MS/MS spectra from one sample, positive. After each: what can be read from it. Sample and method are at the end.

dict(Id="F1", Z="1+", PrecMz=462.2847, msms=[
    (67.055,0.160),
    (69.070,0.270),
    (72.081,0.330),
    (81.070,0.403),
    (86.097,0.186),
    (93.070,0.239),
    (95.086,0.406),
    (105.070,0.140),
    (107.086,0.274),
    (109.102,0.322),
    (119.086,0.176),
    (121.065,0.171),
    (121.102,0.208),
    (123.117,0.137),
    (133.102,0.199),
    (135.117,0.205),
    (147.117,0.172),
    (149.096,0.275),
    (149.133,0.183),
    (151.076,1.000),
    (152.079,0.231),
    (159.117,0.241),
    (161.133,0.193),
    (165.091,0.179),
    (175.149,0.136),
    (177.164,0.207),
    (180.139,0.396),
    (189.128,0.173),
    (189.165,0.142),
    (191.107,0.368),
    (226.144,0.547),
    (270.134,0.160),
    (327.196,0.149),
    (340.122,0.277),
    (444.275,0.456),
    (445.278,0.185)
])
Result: Mass differences fit H2O to 444.275. Formula candidates: C26H40NO6+, score 0.90. Under C26H40NO6+: fragment formulas: 444.275 C26H38NO5+, 327.196 C21H27O3+, 270.134 C13H20NO5+, 226.144 C12H20NO3+, 191.107 C12H15O2+, 189.165 C14H21+, 189.128 C13H17O+, 180.139 C11H18NO+, 177.164 C13H21+, 175.149 C13H19+, 165.091 C10H13O2+, 161.133 C12H17+, 159.117 C12H15+, 151.076 C9H11O2+, 149.133 C11H17+, 149.096 C10H13O+, 147.117 C11H15+, 135.117 C10H15+, 133.102 C10H13+, 123.117 C9H15+, 121.102 C9H13+, 121.065 C8H9O+, 119.086 C9H11+, 109.102 C8H13+, 107.086 C8H11+, 105.070 C8H9+, 95.086 C7H11+, 93.070 C7H9+, 86.097 C5H12N+, 81.070 C6H9+, 72.081 C4H10N+, 69.070 C5H9+, 67.055 C5H7+. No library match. RT 308 s.

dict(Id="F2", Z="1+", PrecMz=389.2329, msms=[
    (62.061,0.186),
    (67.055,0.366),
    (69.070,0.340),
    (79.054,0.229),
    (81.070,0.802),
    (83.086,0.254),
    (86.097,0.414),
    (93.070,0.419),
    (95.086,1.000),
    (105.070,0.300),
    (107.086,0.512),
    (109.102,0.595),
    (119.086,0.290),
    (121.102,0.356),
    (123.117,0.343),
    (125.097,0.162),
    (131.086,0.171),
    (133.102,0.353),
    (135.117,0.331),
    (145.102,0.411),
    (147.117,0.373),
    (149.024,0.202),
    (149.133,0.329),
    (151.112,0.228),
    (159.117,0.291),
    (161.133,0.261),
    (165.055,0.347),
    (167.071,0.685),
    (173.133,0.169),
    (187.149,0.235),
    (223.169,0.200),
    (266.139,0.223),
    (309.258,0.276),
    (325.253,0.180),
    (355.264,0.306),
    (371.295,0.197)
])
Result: Low-mass fragments fit 173.133 C13H17+, 161.133 C12H17+, 159.117 C12H15+, 151.112 C10H15O+, 149.133 C11H17+, 147.117 C11H15+, 145.102 C11H13+, 135.117 C10H15+, 133.102 C10H13+, 131.086 C10H11+, 125.097 C8H13O+, 123.117 C9H15+, 121.102 C9H13+, 119.086 C9H11+, 109.102 C8H13+, 107.086 C8H11+, 105.070 C8H9+, 95.086 C7H11+, 93.070 C7H9+, 86.097 C5H12N+, 83.086 C6H11+, 81.070 C6H9+, 79.054 C6H7+, 69.070 C5H9+, 67.055 C5H7+, 62.061 C2H8NO+. Often a marker: 86.097 (leucine or isoleucine immonium); isomers are possible. No confident formula. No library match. RT 305 s.

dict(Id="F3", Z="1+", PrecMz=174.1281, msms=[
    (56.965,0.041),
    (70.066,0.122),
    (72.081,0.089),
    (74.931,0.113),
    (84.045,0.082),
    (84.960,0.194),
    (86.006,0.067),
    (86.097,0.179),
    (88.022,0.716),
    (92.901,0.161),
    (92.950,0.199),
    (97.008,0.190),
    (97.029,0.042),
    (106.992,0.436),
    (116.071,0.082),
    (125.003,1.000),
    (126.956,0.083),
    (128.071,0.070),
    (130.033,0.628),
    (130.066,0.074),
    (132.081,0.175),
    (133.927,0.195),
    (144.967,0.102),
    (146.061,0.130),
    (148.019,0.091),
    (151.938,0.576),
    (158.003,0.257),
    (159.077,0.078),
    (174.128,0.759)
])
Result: Tentative composition C12H16N+. This spectrum alone may not be enough to confirm it. Much of the strong signal is not assigned to this ion. RT 527 s.

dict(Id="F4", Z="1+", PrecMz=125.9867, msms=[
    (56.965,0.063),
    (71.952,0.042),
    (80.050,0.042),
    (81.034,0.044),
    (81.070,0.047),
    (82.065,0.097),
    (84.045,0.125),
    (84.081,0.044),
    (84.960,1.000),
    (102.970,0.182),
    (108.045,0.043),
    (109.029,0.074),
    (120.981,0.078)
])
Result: Probably not a sample metabolite as such: calcium adduct ion, CaC3H4NO2+. (p = 0.65). RT 540 s.

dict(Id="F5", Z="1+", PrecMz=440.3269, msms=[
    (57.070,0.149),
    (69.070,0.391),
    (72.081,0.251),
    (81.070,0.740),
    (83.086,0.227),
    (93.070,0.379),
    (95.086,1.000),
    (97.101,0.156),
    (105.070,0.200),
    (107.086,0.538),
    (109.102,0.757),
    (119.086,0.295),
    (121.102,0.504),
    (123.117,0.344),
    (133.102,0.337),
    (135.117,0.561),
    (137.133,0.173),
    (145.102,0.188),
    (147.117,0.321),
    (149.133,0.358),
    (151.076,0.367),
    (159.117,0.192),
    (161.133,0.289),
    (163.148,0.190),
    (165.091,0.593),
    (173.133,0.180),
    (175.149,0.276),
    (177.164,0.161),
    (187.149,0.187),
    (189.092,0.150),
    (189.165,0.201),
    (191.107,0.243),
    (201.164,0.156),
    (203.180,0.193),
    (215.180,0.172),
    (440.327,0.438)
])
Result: Low-mass fragments fit 173.133 C13H17+, 163.148 C12H19+, 161.133 C12H17+, 159.117 C12H15+, 149.133 C11H17+, 147.117 C11H15+, 145.102 C11H13+, 137.133 C10H17+, 135.117 C10H15+, 133.102 C10H13+, 123.117 C9H15+, 121.102 C9H13+, 119.086 C9H11+, 109.102 C8H13+, 107.086 C8H11+, 105.070 C8H9+, 97.101 C7H13+, 95.086 C7H11+, 93.070 C7H9+, 83.086 C6H11+, 81.070 C6H9+, 72.081 C4H10N+, 69.070 C5H9+, 57.070 C4H9+. Formula candidates: C27H42N3O2+, score 0.12. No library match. RT 346 s.

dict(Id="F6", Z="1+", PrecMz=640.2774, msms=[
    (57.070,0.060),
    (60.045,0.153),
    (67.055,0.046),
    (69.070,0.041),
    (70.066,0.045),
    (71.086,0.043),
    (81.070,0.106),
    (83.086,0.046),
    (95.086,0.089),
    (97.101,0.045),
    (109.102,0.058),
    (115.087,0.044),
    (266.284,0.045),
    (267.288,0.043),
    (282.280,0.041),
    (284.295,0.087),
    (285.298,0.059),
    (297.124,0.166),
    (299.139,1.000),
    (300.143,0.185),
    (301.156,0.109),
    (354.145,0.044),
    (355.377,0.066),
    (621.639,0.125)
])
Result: Tentative composition C35H38N5O7+. (p = 0.60). RT 357 s.
Peak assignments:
354.145 C19H20N3O4+
301.156 C17H21N2O3+
299.139 C17H19N2O3+
297.124 C17H17N2O3+
115.087 C5H11N2O+
109.102 C8H13+
97.101 C7H13+
95.086 C7H11+
83.086 C6H11+
81.070 C6H9+
71.086 C5H11+
70.066 C4H8N+
69.070 C5H9+
67.055 C5H7+
60.045 C2H6NO+
57.070 C4H9+

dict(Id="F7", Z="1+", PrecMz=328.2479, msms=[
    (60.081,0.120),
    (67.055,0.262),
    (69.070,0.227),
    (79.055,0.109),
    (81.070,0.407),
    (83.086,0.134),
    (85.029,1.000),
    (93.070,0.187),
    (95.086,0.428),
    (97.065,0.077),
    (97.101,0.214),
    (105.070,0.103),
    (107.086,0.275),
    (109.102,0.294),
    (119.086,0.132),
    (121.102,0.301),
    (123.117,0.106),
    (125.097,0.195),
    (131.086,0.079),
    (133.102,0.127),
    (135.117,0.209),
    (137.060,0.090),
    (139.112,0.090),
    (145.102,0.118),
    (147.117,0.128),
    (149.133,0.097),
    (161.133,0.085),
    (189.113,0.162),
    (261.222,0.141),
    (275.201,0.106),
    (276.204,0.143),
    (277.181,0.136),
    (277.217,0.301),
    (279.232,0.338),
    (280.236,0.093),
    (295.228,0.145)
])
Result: Tentative composition C18H34NO4+. Another ion of the same compound would help confirm this. (p = 0.85). RT 263 s.
Peak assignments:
275.201 C18H27O2+ (loss of 2 H2O + NH3)
189.113 C9H17O4+
161.133 C12H17+
149.133 C11H17+
147.117 C11H15+
145.102 C11H13+
139.112 C9H15O+
137.060 C8H9O2+
135.117 C10H15+
133.102 C10H13+
131.086 C10H11+
125.097 C8H13O+
123.117 C9H15+
121.102 C9H13+
119.086 C9H11+
109.102 C8H13+
107.086 C8H11+
105.070 C8H9+
97.101 C7H13+
97.065 C6H9O+
95.086 C7H11+
93.070 C7H9+
85.029 C4H5O2+
83.086 C6H11+
81.070 C6H9+
79.055 C6H7+
69.070 C5H9+
67.055 C5H7+
60.081 C3H10N+

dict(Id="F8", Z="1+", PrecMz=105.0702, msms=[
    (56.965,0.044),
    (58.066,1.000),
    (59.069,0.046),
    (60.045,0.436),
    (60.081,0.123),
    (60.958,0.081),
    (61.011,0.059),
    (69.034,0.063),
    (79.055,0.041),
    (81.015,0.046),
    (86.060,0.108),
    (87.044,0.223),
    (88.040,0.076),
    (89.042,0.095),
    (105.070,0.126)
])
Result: Tentative composition C8H9+. Possibly formed in the source. Much of the strong signal is not assigned to this ion. RT 492 s.

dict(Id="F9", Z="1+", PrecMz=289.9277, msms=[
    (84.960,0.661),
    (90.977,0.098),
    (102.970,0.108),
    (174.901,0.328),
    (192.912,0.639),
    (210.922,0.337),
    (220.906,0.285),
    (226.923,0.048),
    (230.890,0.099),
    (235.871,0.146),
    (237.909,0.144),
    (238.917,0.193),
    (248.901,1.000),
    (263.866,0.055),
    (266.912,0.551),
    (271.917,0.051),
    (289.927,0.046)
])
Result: Likely inorganic or metal-containing ion. (p = 0.80). RT 493 s.

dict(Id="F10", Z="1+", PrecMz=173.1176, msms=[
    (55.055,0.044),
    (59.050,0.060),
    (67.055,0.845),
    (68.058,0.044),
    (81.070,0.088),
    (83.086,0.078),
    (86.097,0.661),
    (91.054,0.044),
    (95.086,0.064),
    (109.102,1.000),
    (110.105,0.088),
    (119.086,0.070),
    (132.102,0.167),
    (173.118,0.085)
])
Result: Mass differences fit CH2O2 + H2O to 109.102. Low-mass fragments fit 132.102 C6H14NO2+, 109.102 C8H13+, 95.086 C7H11+, 83.086 C6H11+, 81.070 C6H9+, 67.055 C5H7+, 59.050 C3H7O+. No confident formula. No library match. RT 278 s.

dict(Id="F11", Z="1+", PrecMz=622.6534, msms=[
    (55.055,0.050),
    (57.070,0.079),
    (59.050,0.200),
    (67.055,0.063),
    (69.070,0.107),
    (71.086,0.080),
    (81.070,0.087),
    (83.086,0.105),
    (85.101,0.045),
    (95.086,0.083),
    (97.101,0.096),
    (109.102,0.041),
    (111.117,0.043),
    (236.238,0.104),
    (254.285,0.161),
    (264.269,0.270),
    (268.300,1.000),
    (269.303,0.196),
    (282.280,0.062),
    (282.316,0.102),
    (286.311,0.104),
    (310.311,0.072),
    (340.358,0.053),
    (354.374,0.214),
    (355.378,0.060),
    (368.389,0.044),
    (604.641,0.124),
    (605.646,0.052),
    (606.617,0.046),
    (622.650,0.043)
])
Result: Low-mass fragments fit 97.101 C7H13+, 95.086 C7H11+, 83.086 C6H11+, 81.070 C6H9+, 71.086 C5H11+, 69.070 C5H9+, 67.055 C5H7+, 59.050 C3H7O+, 57.070 C4H9+, 55.055 C4H7+. No confident formula. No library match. RT 359 s.

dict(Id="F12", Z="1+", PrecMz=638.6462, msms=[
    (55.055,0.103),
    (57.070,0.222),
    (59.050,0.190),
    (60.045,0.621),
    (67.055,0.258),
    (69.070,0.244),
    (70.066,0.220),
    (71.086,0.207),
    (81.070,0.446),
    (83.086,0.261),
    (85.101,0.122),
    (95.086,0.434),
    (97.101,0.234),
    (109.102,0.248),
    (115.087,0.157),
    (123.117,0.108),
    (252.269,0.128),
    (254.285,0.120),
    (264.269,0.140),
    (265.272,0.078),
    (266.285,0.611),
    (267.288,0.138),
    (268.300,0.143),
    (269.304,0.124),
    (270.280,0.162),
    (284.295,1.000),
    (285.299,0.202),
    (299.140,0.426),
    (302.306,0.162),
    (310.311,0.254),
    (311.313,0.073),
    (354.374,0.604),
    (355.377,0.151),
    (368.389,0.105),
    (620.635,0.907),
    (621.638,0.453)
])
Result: Tentatively the lipid Cer 41:0;O2 (C41H83NO3, [M+H]+). (p = 0.62). RT 359 s.
Peak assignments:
620.635 C41H82NO2+ (loss of H2O)
368.389 C24H50NO+
354.374 C23H48NO+
310.311 C20H40NO+
302.306 C18H40NO2+
284.295 C18H38NO+
270.280 C17H36NO+
268.300 C18H38N+
266.285 C18H36N+
264.269 C18H34N+
254.285 C17H36N+
252.269 C17H34N+
123.117 C9H15+
109.102 C8H13+
97.101 C7H13+
95.086 C7H11+
85.101 C6H13+
83.086 C6H11+
81.070 C6H9+
71.086 C5H11+
70.066 C4H8N+
69.070 C5H9+
67.055 C5H7+
60.045 C2H6NO+
59.050 C3H7O+
57.070 C4H9+
55.055 C4H7+

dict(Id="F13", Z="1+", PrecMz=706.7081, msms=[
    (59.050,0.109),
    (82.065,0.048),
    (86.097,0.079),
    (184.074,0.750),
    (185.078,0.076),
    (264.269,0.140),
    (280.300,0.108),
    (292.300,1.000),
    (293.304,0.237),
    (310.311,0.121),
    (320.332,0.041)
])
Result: Low-mass fragments fit 86.097 C5H12N+, 59.050 C3H7O+. No confident formula. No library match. RT 413 s.

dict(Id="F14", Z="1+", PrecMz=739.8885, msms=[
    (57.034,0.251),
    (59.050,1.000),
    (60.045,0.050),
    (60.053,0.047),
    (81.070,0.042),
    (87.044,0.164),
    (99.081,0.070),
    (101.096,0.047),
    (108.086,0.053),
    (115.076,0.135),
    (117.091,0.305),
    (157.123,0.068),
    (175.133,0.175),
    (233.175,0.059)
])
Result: Low-mass fragments fit 157.123 C9H17O2+, 117.091 C6H13O2+, 115.076 C6H11O2+, 99.081 C6H11O+, 87.044 C4H7O2+, 59.050 C3H7O+, 57.034 C3H5O+. No confident formula. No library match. RT 399 s.

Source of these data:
Organism or sample type: Mus musculus
Acquired on: Q-Exactive
Sample: material: feces
Data set: assorted dataset
